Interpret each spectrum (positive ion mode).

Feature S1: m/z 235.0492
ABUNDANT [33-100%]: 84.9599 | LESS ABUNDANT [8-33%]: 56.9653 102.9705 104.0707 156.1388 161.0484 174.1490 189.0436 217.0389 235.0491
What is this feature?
Reads as inorganic or metal-containing ion. Eluted at 110 s.

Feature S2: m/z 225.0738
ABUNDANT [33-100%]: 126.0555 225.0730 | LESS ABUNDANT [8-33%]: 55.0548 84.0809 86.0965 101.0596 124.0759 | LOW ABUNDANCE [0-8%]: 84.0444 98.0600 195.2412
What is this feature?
Small ions: 101.0596 C5H9O2+, 84.0444 C4H6NO+, 55.0548 C4H7+. Eluted at 104 s.

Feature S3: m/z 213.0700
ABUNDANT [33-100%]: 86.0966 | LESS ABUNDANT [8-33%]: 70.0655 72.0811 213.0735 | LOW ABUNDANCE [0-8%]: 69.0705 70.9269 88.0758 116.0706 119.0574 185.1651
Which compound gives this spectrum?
Small ions: 86.0966 C5H12N+, 72.0811 C4H10N+, 70.0655 C4H8N+. Often a marker: 86.0966 (leucine or isoleucine immonium); isomers are possible. Formula candidates: C9H13N2O2S+ 0.18. Eluted at 107 s.

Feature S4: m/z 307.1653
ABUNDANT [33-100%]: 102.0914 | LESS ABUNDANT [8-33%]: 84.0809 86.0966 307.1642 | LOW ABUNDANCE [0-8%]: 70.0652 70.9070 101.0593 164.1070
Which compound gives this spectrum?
Ion C16H23N2O4+, likely [M+H]+ of C16H22N2O4; structure open. A better scan would help confirm this. Eluted at 84 s.

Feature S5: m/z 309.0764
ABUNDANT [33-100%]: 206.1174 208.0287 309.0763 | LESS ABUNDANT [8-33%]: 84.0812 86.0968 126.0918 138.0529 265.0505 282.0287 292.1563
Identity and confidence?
Small ions: 126.0918 C7H12NO+, 86.0968 C5H12N+, 84.0812 C5H10N+. Often a marker: 84.0812 (lysine or pipecolate immonium); isomers are possible. Eluted at 102 s.

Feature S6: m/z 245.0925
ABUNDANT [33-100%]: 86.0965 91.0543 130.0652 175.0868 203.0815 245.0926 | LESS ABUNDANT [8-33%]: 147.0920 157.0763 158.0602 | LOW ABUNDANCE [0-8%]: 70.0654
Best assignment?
Losses from the precursor: C2H2O to 203.0815. Fragments: 203.0815 C11H11N2O2+, 175.0868 C10H11N2O+, 157.0763 C10H9N2+, 147.0920 C9H11N2+, 130.0652 C9H8N+, 91.0543 C7H7+. Ion C13H13N2O3+, likely [M+H]+ of C13H12N2O3; structure open. Eluted at 109 s.
Ranked candidates for C13H12N2O3 [M+H]+: 48% 1-acetyl-3-benzylidenepiperazine-2,5-dione, CC(=O)N1CC(=O)NC(=Cc2ccccc2)C1=O; 52% other

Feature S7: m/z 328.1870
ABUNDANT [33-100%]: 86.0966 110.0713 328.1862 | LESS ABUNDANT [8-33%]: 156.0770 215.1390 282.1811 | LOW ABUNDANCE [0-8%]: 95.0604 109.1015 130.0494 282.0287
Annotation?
Losses from the precursor: CH2O2 to 282.1811. Best ion formula, uncertain: C15H26N3O5+. A better scan would help confirm this. Eluted at 94 s.

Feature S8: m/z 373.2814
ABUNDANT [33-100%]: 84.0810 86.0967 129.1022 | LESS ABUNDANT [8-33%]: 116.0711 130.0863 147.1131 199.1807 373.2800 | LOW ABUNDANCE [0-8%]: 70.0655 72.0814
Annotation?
Peaks explained: 129.1022 C6H13N2O+, 86.0967 C5H12N+, 84.0810 C5H10N+. Tentatively Lys-Ile-Leu, CCC(C)C(NC(=O)C(N)CCCCN)C(=O)NC(CC(C)C)C(=O)O or a related isomer (C18H36N4O4, [M+H]+). Likely class: Polypeptides. Eluted at 79 s.

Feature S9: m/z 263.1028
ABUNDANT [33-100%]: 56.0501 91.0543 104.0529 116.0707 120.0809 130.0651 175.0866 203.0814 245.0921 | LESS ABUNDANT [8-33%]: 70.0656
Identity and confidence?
Losses from the precursor: H2O to 245.0921, C2H4O2 to 203.0814. Fragments: 245.0921 C13H13N2O3+, 203.0814 C11H11N2O2+, 116.0707 C5H10NO2+. Tentatively O=C(O)CC1NC(=O)C(Cc2ccccc2)NC1=O or a related isomer (C13H14N2O4, [M+H]+). Likely class: Carboxylic acids and derivatives. Eluted at 108 s.
Ranked candidates for C13H14N2O4 [M+H]+: 64% O=C(O)CC1NC(=O)C(Cc2ccccc2)NC1=O; 6% 6-amino-3-benzyl-1,4-oxazocane-2,5,8-trione, NC1CC(=O)OC(=O)C(Cc2ccccc2)NC1=O; 30% other

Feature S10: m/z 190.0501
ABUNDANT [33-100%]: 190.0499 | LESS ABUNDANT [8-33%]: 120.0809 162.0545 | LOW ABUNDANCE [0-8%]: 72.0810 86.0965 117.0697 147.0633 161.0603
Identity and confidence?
Losses from the precursor: CO to 162.0545. Ion C10H8NO3+, likely [M+H]+ of C10H7NO3; structure open. Eluted at 81 s.

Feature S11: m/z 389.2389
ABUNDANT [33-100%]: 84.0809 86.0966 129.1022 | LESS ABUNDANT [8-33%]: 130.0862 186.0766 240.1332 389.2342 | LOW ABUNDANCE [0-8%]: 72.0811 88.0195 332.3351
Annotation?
Tentatively Lys-Ile-Glu, CCC(C)C(NC(=O)C(N)CCCCN)C(=O)NC(CCC(=O)O)C(=O)O or a related isomer (C17H32N4O6, [M+H]+). Likely class: Polypeptides. Eluted at 100 s.
Ranked candidates for C17H32N4O6 [M+H]+: 30% Lys-Ile-Glu, CCC(C)C(NC(=O)C(N)CCCCN)C(=O)NC(CCC(=O)O)C(=O)O; 11% Lys-Leu-Glu, CC(C)CC(NC(=O)C(N)CCCCN)C(=O)NC(CCC(=O)O)C(=O)O; 59% other

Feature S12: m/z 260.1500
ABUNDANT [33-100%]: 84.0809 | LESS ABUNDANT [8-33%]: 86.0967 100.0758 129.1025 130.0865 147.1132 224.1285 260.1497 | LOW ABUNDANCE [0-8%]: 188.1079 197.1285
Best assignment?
Losses from the precursor: 2 H2O to 224.1285. Ion C12H22NO5+, likely [M+H]+ of C12H21NO5; structure open. A better scan would help confirm this. Eluted at 77 s.

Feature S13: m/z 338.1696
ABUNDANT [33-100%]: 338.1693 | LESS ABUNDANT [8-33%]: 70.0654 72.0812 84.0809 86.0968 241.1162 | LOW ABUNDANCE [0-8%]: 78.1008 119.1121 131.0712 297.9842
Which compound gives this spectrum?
Small ions: 86.0968 C5H12N+, 84.0809 C5H10N+, 72.0812 C4H10N+, 70.0654 C4H8N+. Often a marker: 86.0968 (leucine or isoleucine immonium), 84.0809 (lysine or pipecolate immonium), 70.0654 (proline immonium); isomers are possible. Eluted at 89 s.

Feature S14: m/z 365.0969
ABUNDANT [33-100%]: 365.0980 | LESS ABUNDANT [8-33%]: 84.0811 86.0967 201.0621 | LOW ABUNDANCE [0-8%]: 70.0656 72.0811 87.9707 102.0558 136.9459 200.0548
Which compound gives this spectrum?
Small ions: 86.0967 C5H12N+, 84.0811 C5H10N+, 72.0811 C4H10N+, 70.0656 C4H8N+. Often a marker: 86.0967 (leucine or isoleucine immonium), 84.0811 (lysine or pipecolate immonium), 70.0656 (proline immonium); isomers are possible. Eluted at 80 s.

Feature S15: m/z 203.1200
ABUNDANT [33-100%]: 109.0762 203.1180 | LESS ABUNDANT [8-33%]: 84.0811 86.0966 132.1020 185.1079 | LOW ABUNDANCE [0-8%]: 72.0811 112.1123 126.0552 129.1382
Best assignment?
Fragments: 185.1079 C12H13N2+, 109.0762 C6H9N2+, 84.0811 C5H10N+, 72.0811 C4H10N+. Ion C12H15N2O+, likely [M+H]+ of C12H14N2O; structure open. Eluted at 73 s.

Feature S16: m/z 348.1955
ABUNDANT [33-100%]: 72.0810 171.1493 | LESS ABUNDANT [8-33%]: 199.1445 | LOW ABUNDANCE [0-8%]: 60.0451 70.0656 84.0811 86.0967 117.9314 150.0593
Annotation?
Tentatively Val-Val-Met, CSCCC(NC(=O)C(NC(=O)C(N)C(C)C)C(C)C)C(=O)O or a related isomer (C15H29N3O4S, [M+H]+). Eluted at 101 s.
Ranked candidates for C15H29N3O4S [M+H]+: 54% Val-Val-Met, CSCCC(NC(=O)C(NC(=O)C(N)C(C)C)C(C)C)C(=O)O; 46% other

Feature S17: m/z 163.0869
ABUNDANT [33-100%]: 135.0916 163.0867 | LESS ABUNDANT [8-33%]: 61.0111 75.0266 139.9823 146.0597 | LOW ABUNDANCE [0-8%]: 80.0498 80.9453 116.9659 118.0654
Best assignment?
Losses from the precursor: NH3 to 146.0597, CO to 135.0916. Main product ions: 146.0597 C9H8NO+, 135.0916 C8H11N2+, 118.0654 C8H8N+. Ion C9H11N2O+, likely [M+H]+ of C9H10N2O; structure open. Eluted at 75 s.

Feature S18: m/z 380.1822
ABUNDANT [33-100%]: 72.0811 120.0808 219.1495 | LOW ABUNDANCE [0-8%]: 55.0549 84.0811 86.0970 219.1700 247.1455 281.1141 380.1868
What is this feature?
Tentatively Val-Phe-Asp, CC(C)C(N)C(=O)NC(Cc1ccccc1)C(=O)NC(CC(=O)O)C(=O)O or a related isomer (C18H25N3O6, [M+H]+). Likely class: Polypeptides. Eluted at 75 s.
Ranked candidates for C18H25N3O6 [M+H]+: 63% Val-Phe-Asp, CC(C)C(N)C(=O)NC(Cc1ccccc1)C(=O)NC(CC(=O)O)C(=O)O; 37% other

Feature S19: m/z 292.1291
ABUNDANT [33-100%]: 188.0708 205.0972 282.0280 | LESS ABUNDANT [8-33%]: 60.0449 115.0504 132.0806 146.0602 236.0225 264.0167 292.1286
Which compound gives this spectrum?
Peaks explained: 205.0972 C11H13N2O2+, 188.0708 C11H10NO2+, 146.0602 C9H8NO+, 60.0449 C2H6NO+. [M+H]+ of C14H17N3O4; probably NC(CO)C(=O)NC(Cc1c[nH]c2ccccc12)C(=O)O or a near isomer. Eluted at 90 s.
Ranked candidates for C14H17N3O4 [M+H]+: 73% NC(CO)C(=O)NC(Cc1c[nH]c2ccccc12)C(=O)O; 27% other

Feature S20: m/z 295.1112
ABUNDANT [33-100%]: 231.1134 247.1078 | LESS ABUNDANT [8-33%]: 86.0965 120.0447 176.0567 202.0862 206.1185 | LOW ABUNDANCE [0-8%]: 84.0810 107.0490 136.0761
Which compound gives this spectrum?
Losses from the precursor: CH4S to 247.1078. Fragment formulas: 247.1078 C13H15N2O3+, 231.1134 C13H15N2O2+, 206.1185 C12H16NO2+, 202.0862 C12H12NO2+, 120.0447 C7H6NO+, 86.0965 C5H12N+. [M+H]+ of C14H18N2O3S; probably CSCCC1NC(=O)C(Cc2ccc(O)cc2)NC1=O or a near isomer. Likely class: Carboxylic acids and derivatives. Eluted at 103 s.
Ranked candidates for C14H18N2O3S [M+H]+: 73% CSCCC1NC(=O)C(Cc2ccc(O)cc2)NC1=O; 27% other

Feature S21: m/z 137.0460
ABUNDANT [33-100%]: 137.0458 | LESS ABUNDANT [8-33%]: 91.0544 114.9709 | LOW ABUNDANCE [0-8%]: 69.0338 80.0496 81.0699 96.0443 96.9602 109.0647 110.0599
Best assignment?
Ion C5H5N4O+, likely [M+H]+ of C5H4N4O; structure open. Eluted at 103 s.

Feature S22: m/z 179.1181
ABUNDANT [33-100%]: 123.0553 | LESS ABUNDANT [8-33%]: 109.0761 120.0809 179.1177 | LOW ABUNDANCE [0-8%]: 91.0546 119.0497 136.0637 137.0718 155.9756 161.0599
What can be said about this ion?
Losses from the precursor: C4H8 to 123.0553. Best ion formula, uncertain: C10H15N2O+. Eluted at 85 s.

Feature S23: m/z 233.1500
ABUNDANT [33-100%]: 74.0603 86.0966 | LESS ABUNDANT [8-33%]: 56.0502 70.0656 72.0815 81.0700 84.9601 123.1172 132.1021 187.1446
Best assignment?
Losses from the precursor: CH2O2 to 187.1446. Peaks explained: 187.1446 C9H19N2O2+, 132.1021 C6H14NO2+, 86.0966 C5H12N+, 81.0700 C6H9+, 74.0603 C3H8NO+, 56.0502 C3H6N+. Ion C10H21N2O4+, likely [M+H]+ of C10H20N2O4; structure open. Likely class: Carboxylic acids and derivatives. Eluted at 76 s.
Ranked candidates for C10H20N2O4 [M+H]+: 30% Threonylleucine, CC(C)CC(NC(=O)C(N)C(C)O)C(=O)O; 10% Thr-Ile, CCC(C)C(NC(=O)C(N)C(C)O)C(=O)O; 60% other

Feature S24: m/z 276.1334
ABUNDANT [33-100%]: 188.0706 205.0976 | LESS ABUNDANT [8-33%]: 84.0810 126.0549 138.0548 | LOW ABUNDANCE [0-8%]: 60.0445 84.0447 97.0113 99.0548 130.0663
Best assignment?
Tentatively Alanyl-tryptophan, CC(N)C(=O)NC(Cc1c[nH]c2ccccc12)C(=O)O or a related isomer (C14H17N3O3, [M+H]+). Likely class: Carboxylic acids and derivatives. Eluted at 102 s.
Ranked candidates for C14H17N3O3 [M+H]+: 63% Alanyl-tryptophan, CC(N)C(=O)NC(Cc1c[nH]c2ccccc12)C(=O)O; 37% other

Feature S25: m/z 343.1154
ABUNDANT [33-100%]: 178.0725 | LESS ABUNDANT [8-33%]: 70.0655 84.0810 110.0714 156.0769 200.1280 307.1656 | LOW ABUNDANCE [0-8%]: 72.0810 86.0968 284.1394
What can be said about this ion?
Small ions: 156.0769 C6H10N3O2+, 110.0714 C5H8N3+, 86.0968 C5H12N+, 84.0810 C5H10N+, 70.0655 C4H8N+. Often a marker: 110.0714 (histidine immonium), 70.0655 (proline immonium); isomers are possible. Eluted at 79 s.

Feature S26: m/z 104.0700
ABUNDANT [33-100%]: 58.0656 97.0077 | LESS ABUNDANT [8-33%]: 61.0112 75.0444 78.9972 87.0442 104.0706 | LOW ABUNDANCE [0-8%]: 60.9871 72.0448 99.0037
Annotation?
Losses from the precursor: CH2O2 to 58.0656. Ion C4H10NO2+, likely [M+H]+ of C4H9NO2; structure open. Some main peaks are unassigned, so the spectrum may be mixed. Eluted at 95 s.

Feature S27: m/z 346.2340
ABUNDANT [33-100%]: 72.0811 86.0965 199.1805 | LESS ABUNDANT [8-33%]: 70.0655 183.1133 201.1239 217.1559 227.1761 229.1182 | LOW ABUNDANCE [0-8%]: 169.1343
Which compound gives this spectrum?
Peaks explained: 229.1182 C10H17N2O4+, 201.1239 C9H17N2O3+, 199.1805 C11H23N2O+, 86.0965 C5H12N+, 72.0811 C4H10N+, 70.0655 C4H8N+. Tentatively Leu-Thr-Ile, CCC(C)C(NC(=O)C(NC(=O)C(N)CC(C)C)C(C)O)C(=O)O or a related isomer (C16H31N3O5, [M+H]+). Likely class: Polypeptides. Eluted at 78 s.

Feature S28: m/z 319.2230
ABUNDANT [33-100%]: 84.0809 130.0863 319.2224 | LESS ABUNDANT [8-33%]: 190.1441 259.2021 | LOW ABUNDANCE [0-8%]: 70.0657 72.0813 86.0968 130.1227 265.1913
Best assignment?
Losses from the precursor: C2H4O2 to 259.2021. Ion C15H31N2O5+, likely [M+H]+ of C15H30N2O5; structure open. Likely class: Carboxylic acids and derivatives. Eluted at 73 s.
Ranked candidates for C15H30N2O5 [M+H]+: 35% Pegvaliase, COCCOCCCCCC(=O)NCCCCC(N)C(=O)O; 65% other

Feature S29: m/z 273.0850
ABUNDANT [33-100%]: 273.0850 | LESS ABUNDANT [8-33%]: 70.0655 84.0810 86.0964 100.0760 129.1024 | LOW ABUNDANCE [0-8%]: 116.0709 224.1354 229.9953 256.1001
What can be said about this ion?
Best ion formula, uncertain: C12H14N2NaO4+. This ion alone may not settle the call. Eluted at 79 s.

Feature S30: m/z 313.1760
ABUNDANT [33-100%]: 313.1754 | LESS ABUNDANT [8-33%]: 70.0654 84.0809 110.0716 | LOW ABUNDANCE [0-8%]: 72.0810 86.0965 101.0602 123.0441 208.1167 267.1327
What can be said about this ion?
Best ion formula, uncertain: C15H25N2O5+. This ion alone may not settle the call. Eluted at 77 s.

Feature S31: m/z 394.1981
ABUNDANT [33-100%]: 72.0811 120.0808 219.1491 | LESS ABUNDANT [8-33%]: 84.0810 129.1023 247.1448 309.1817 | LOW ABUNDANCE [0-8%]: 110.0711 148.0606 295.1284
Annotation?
Ion C19H28N3O6+, likely [M+H]+ of C19H27N3O6; structure open. A better scan would help confirm this. Eluted at 81 s.
Ranked candidates for C19H27N3O6 [M+H]+: 15% Phe-Val-Glu, CC(C)C(NC(=O)C(N)Cc1ccccc1)C(=O)NC(CCC(=O)O)C(=O)O; 3% Val-Phe-Glu, CC(C)C(N)C(=O)NC(Cc1ccccc1)C(=O)NC(CCC(=O)O)C(=O)O; 82% other

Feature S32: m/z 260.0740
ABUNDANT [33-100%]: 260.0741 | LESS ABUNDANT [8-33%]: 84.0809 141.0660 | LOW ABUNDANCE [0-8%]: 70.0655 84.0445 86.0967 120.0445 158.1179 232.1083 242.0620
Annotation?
Small ions: 141.0660 C6H9N2O2+, 84.0445 C4H6NO+, 70.0655 C4H8N+. Often a marker: 84.0445 (glutamate or glutamine fragment), 70.0655 (proline immonium); isomers are possible. Eluted at 99 s.

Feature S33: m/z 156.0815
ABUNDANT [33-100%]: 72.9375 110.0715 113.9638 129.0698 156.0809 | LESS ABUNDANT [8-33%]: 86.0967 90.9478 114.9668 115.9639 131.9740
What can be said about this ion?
Losses from the precursor: HCN to 129.0698. Best ion formula, uncertain: C11H10N+. Some main peaks are unassigned, so the spectrum may be mixed. Eluted at 87 s.

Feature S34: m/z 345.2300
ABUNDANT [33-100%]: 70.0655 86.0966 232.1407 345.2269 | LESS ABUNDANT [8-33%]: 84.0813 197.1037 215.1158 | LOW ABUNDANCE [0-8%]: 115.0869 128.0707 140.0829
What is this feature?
Small ions: 128.0707 C6H10NO2+, 115.0869 C5H11N2O+, 86.0966 C5H12N+, 84.0813 C5H10N+, 70.0655 C4H8N+. Often a marker: 86.0966 (leucine or isoleucine immonium), 70.0655 (proline immonium); isomers are possible. Eluted at 107 s.

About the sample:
Organism or sample type: Mus musculus
MS platform: Q Exactive
Study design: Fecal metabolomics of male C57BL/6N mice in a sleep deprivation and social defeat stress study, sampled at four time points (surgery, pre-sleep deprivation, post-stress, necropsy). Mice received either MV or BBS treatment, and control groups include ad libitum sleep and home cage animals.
Treatment: MV
Time: necropsy
Material: stool
Sleep: sleep deprivation
Extract: methanol-water (1:1)
Method: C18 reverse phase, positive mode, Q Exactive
Latitude and longitude as deposited: 42.06 N, 87.67 W
Strain: C57BL/6N
Data set: ONR Primary - Stool
Tags: sleep, GNPS, ONR, Stool, Metabolomics
MassIVE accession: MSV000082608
